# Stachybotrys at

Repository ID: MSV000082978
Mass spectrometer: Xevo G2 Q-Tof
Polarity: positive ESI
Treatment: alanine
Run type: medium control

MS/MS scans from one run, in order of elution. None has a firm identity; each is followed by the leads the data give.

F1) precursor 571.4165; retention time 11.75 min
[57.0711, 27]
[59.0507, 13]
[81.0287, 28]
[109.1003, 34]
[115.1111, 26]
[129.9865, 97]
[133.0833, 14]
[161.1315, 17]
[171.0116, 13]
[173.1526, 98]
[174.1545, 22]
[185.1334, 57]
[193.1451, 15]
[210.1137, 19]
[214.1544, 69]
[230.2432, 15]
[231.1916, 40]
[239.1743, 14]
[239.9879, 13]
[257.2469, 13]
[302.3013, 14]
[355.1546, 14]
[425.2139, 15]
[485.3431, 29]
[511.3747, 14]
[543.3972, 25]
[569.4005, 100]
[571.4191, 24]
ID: Fragments with one fitting formula: 161.1315 C12H17+, 109.1003 C8H13+. Formula: undetermined. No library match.

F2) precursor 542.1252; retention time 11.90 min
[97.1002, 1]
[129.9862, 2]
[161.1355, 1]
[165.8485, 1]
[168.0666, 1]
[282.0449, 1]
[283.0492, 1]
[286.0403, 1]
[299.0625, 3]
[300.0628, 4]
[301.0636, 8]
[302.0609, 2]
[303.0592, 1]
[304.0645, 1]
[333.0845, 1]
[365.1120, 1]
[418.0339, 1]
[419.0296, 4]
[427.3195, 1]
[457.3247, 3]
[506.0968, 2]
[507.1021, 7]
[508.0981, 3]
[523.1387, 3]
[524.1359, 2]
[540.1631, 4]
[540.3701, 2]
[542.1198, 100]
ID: Precursor loses 2 H2O to 506.0968. Fragments with one fitting formula: 97.1002 C7H13+. Formula: undetermined. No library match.

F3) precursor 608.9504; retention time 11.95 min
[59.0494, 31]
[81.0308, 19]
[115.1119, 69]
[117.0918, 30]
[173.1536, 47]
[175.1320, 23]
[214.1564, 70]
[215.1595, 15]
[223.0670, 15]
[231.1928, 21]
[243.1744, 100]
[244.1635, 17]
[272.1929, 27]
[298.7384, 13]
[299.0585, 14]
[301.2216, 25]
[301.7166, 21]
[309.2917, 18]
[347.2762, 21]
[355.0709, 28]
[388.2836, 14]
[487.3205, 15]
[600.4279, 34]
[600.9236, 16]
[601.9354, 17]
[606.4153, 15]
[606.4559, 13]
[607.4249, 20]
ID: Fragments with one fitting formula: 173.1536 C10H21O2+, 115.1119 C7H15O+, 59.0494 C3H7O+. Formula: undetermined. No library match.

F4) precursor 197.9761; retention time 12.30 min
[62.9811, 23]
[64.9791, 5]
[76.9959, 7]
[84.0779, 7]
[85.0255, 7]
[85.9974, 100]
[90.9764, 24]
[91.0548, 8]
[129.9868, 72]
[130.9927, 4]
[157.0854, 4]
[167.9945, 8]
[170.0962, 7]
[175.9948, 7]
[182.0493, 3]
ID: Formula: undetermined. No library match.
